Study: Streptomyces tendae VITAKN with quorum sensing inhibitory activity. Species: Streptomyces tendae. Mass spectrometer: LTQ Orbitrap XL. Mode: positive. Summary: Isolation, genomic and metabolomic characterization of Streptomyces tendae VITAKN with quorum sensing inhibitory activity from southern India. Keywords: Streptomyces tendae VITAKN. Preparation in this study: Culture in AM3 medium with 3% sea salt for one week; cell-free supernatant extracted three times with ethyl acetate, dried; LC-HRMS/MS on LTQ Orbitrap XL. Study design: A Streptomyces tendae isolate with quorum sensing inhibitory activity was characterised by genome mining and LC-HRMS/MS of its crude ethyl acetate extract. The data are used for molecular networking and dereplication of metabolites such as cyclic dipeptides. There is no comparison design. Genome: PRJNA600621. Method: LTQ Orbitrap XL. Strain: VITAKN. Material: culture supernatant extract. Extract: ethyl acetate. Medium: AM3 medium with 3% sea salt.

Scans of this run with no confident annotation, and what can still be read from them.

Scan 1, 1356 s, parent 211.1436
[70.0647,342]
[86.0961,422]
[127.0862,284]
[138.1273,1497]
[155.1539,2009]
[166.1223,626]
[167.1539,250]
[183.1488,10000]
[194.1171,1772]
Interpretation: Ion C11H19N2O2+, likely [M+H]+ of C11H18N2O2; structure open. Confidence 0.86.
Peak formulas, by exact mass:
86.0961 C5H12N+
138.1273 C9H16N+ (C2H3NO2 lost)
155.1539 C9H19N2+ (C2O2 lost)
166.1223 C10H16NO+ (CH3NO lost)
183.1488 C10H19N2O+ (CO lost)
194.1171 C11H16NO2+ (NH3 lost)

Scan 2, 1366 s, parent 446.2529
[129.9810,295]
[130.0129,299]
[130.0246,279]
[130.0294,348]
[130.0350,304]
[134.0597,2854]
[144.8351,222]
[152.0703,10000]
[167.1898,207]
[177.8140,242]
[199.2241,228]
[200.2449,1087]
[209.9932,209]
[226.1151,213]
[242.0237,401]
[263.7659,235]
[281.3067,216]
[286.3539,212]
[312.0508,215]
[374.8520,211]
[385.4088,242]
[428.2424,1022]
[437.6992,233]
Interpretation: Ion formula probably C25H36NO6+. Confidence 0.57.
Peak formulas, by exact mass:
134.0597 C8H8NO+
152.0703 C8H10NO2+
428.2424 C25H34NO5+ (H2O lost)

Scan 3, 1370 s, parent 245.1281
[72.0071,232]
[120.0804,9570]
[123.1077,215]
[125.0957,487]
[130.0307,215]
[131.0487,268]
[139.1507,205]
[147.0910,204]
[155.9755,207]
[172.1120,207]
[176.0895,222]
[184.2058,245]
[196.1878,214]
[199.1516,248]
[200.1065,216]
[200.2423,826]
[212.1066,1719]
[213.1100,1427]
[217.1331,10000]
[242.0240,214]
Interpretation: Tentatively cyclo(L-Phe-D-Pro), O=C1NC(Cc2ccccc2)C(=O)N2CCCC12 or a related isomer (C14H16N2O2, [M+H]+). Confidence 0.63.
Structure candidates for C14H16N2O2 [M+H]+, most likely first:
cyclo(L-Phe-D-Pro), O=C1NC(Cc2ccccc2)C(=O)N2CCCC12 46%
none of these 54%
Peak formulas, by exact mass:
120.0804 C8H10N+
125.0957 C8H13O+
217.1331 C13H17N2O+ (CO lost)

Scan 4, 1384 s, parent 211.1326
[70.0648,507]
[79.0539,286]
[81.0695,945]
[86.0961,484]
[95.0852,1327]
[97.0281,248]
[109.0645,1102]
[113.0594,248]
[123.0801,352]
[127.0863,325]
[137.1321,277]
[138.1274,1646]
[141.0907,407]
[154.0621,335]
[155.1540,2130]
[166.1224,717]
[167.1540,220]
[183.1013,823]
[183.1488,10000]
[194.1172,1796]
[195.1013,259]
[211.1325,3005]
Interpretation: Ion C12H19O3+, likely [M+H]+ of C12H18O3; structure open. Much of the strong signal is not assigned to this ion.

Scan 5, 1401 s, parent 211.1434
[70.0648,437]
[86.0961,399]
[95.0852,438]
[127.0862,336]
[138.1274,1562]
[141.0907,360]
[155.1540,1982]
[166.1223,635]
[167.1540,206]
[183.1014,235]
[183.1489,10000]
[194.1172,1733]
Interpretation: Ion C11H19N2O2+, likely [M+H]+ of C11H18N2O2; structure open. Class: Carboxylic acids and derivatives. Confidence 0.86.
Peak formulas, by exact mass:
70.0648 C4H8N+
95.0852 C7H11+
138.1274 C9H16N+ (C2H3NO2 lost)
155.1540 C9H19N2+ (C2O2 lost)
166.1223 C10H16NO+ (CH3NO lost)
183.1489 C10H19N2O+ (CO lost)
194.1172 C11H16NO2+ (NH3 lost)

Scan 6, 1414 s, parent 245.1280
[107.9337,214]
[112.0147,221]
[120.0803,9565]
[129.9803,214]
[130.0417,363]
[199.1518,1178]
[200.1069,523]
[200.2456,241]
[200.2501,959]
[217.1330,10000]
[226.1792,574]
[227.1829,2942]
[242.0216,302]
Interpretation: Tentatively cyclo(L-Phe-D-Pro), O=C1NC(Cc2ccccc2)C(=O)N2CCCC12 or a related isomer (C14H16N2O2, [M+H]+). Confidence 0.63.
Structure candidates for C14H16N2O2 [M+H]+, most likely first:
cyclo(L-Phe-D-Pro), O=C1NC(Cc2ccccc2)C(=O)N2CCCC12 46%
none of these 54%
Peak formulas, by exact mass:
120.0803 C8H10N+
200.1069 C13H14NO+ (CH3NO lost)
217.1330 C13H17N2O+ (CO lost)

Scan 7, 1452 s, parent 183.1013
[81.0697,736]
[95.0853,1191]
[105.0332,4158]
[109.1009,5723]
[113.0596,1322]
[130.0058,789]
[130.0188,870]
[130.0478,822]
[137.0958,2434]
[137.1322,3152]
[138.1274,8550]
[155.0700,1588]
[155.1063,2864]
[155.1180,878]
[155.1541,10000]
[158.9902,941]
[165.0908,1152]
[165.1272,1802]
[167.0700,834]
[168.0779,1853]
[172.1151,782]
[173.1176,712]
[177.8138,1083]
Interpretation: Composition C10H15O3+; not identified further. Much of the strong signal is not assigned to this ion.

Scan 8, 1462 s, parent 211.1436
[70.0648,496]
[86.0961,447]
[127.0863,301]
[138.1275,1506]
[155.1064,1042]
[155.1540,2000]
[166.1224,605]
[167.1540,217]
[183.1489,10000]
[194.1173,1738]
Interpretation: Ion C11H19N2O2+, likely [M+H]+ of C11H18N2O2; structure open. Confidence 0.86.
Peak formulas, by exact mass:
70.0648 C4H8N+
86.0961 C5H12N+
138.1275 C9H16N+ (C2H3NO2 lost)
155.1064 C9H15O2+ (C2H4N2 lost)
155.1540 C9H19N2+ (C2O2 lost)
166.1224 C10H16NO+ (CH3NO lost)
183.1489 C10H19N2O+ (CO lost)
194.1173 C11H16NO2+ (NH3 lost)

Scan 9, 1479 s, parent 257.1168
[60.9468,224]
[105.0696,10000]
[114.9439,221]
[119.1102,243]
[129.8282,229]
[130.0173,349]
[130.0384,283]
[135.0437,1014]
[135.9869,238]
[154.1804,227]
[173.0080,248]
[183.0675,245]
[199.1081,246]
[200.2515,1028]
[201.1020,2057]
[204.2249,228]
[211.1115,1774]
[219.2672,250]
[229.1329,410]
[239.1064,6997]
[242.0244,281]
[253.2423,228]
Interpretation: Ion C16H17O3+, likely [M+H]+ of C16H16O3; structure open. Confidence 0.82.
Peak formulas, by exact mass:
105.0696 C8H9+
135.0437 C8H7O2+
211.1115 C15H15O+ (CH2O2 lost)
239.1064 C16H15O2+ (H2O lost)

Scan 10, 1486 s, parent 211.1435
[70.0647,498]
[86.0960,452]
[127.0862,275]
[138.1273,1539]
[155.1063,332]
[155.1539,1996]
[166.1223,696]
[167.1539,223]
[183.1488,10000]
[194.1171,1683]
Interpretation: Ion C11H19N2O2+, likely [M+H]+ of C11H18N2O2; structure open. Confidence 0.86.
Peak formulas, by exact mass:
70.0647 C4H8N+
86.0960 C5H12N+
138.1273 C9H16N+ (C2H3NO2 lost)
155.1539 C9H19N2+ (C2O2 lost)
166.1223 C10H16NO+ (CH3NO lost)
183.1488 C10H19N2O+ (CO lost)
194.1171 C11H16NO2+ (NH3 lost)

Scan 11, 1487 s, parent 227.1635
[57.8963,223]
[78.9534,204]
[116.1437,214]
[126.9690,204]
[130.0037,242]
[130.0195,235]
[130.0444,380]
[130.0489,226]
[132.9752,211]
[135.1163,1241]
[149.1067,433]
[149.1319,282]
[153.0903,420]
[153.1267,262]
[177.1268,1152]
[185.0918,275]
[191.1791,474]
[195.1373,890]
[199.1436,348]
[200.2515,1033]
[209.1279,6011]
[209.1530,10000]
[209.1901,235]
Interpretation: Ion formula probably C13H23O3+. Confidence 0.80.
Structure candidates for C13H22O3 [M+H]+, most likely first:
CC12CCC(O)C(C)(C)C13CCC(C2)OO3 17%
none of these 83%
Peak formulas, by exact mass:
135.1163 C10H15+ (C3H8O3 lost)
153.0903 C9H13O2+ (C4H10O lost)
177.1268 C12H17O+ (CH6O2 lost)
195.1373 C12H19O2+ (CH4O lost)
209.1530 C13H21O2+ (H2O lost)

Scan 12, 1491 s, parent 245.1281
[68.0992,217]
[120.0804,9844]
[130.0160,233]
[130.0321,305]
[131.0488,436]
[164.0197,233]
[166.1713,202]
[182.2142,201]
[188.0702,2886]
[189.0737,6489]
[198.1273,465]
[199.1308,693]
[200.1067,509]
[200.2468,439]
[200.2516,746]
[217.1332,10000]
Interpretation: Tentatively cyclo(L-Phe-D-Pro), O=C1NC(Cc2ccccc2)C(=O)N2CCCC12 or a related isomer (C14H16N2O2, [M+H]+). Confidence 0.62.
Structure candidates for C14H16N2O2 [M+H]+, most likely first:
cyclo(L-Phe-D-Pro), O=C1NC(Cc2ccccc2)C(=O)N2CCCC12 45%
none of these 55%
Peak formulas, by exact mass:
120.0804 C8H10N+
131.0488 C9H7O+
188.0702 C11H10NO2+ (C3H7N lost)
200.1067 C13H14NO+ (CH3NO lost)
217.1332 C13H17N2O+ (CO lost)

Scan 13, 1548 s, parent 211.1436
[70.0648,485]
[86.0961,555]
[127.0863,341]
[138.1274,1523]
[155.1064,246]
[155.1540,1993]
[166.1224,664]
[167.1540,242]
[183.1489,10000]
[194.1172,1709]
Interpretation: Ion C11H19N2O2+, likely [M+H]+ of C11H18N2O2; structure open. Confidence 0.86.
Peak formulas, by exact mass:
70.0648 C4H8N+
86.0961 C5H12N+
138.1274 C9H16N+ (C2H3NO2 lost)
155.1540 C9H19N2+ (C2O2 lost)
166.1224 C10H16NO+ (CH3NO lost)
183.1489 C10H19N2O+ (CO lost)
194.1172 C11H16NO2+ (NH3 lost)

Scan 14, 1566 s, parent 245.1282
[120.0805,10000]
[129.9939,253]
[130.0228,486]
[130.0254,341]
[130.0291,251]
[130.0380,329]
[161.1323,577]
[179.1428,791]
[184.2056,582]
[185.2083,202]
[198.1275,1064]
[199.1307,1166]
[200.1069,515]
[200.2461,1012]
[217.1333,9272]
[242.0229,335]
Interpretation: Tentatively cyclo(L-Phe-D-Pro), O=C1NC(Cc2ccccc2)C(=O)N2CCCC12 or a related isomer (C14H16N2O2, [M+H]+). Confidence 0.63.
Structure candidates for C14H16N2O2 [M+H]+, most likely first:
cyclo(L-Phe-D-Pro), O=C1NC(Cc2ccccc2)C(=O)N2CCCC12 46%
none of these 54%
Peak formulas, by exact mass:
120.0805 C8H10N+
161.1323 C12H17+ (C2N2O2 lost)
200.1069 C13H14NO+ (CH3NO lost)
217.1333 C13H17N2O+ (CO lost)

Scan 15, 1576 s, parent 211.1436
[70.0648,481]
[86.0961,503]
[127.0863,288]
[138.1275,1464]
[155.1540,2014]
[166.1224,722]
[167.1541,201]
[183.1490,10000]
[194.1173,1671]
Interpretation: Ion C11H19N2O2+, likely [M+H]+ of C11H18N2O2; structure open. Confidence 0.86.
Peak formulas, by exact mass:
70.0648 C4H8N+
86.0961 C5H12N+
138.1275 C9H16N+ (C2H3NO2 lost)
155.1540 C9H19N2+ (C2O2 lost)
166.1224 C10H16NO+ (CH3NO lost)
183.1490 C10H19N2O+ (CO lost)
194.1173 C11H16NO2+ (NH3 lost)

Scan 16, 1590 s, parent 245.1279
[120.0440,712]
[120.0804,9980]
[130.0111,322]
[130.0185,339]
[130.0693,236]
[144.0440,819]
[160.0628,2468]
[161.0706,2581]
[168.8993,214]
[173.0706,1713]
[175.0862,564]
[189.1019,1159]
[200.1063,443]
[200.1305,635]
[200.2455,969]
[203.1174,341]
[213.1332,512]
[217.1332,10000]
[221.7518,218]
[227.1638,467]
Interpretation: Tentatively cyclo(L-Phe-D-Pro), O=C1NC(Cc2ccccc2)C(=O)N2CCCC12 or a related isomer (C14H16N2O2, [M+H]+). Confidence 0.61.
Structure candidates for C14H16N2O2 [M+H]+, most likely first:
cyclo(L-Phe-D-Pro), O=C1NC(Cc2ccccc2)C(=O)N2CCCC12 44%
none of these 56%
Peak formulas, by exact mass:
120.0440 C7H6NO+
120.0804 C8H10N+
144.0440 C9H6NO+
160.0628 C9H8N2O+•
161.0706 C9H9N2O+ (C5H8O lost)
173.0706 C10H9N2O+ (C4H8O lost)
175.0862 C10H11N2O+ (C4H6O lost)
189.1019 C11H13N2O+ (C3H4O lost)
200.1063 C13H14NO+ (CH3NO lost)
217.1332 C13H17N2O+ (CO lost)

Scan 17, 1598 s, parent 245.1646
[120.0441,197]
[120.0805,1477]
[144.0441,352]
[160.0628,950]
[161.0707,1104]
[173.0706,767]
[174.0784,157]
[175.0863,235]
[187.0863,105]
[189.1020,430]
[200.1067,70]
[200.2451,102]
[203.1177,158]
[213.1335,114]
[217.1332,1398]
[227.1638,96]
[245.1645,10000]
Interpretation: Ion C15H21N2O+, likely [M+H]+ of C15H20N2O; structure open. Confidence 0.87.
Structure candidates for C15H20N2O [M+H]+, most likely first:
3-ethyl-2-pentylquinazolin-4-one, CCCCCc1nc2ccccc2c(=O)n1CC 35%
R(+)-2-(heptan-3-yl)quinazolin-4(3H)-one, CCCCC(CC)c1nc2ccccc2c(=O)[nH]1 11%
none of these 54%
Peak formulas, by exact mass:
120.0441 C7H6NO+
120.0805 C8H10N+
144.0441 C9H6NO+
160.0628 C9H8N2O+•
161.0707 C9H9N2O+ (C6H12 lost)
173.0706 C10H9N2O+ (C5H12 lost)
174.0784 C10H10N2O+•
175.0863 C10H11N2O+ (C5H10 lost)
187.0863 C11H11N2O+ (C4H10 lost)
189.1020 C11H13N2O+ (C4H8 lost)
200.1067 C13H14NO+ (C2H7N lost)
203.1177 C12H15N2O+ (C3H6 lost)
217.1332 C13H17N2O+ (C2H4 lost)
245.1645 precursor

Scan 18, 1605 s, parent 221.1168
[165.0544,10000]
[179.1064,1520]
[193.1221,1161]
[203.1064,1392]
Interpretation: Ion C13H17O3+, likely [M+H]+ of C13H16O3; structure open. Confidence 0.79.
Peak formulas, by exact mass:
165.0544 C9H9O3+ (C4H8 lost)
179.1064 C11H15O2+ (C2H2O lost)
193.1221 C12H17O2+ (CO lost)
203.1064 C13H15O2+ (H2O lost)

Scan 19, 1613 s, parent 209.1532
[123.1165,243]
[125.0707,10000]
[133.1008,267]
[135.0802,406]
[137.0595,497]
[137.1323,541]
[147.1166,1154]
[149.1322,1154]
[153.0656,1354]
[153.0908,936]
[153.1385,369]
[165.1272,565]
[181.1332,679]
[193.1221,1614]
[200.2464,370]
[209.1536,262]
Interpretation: Composition C13H21O2+; not identified further. This scan alone may not settle the call. Much of the strong signal is not assigned to this ion.
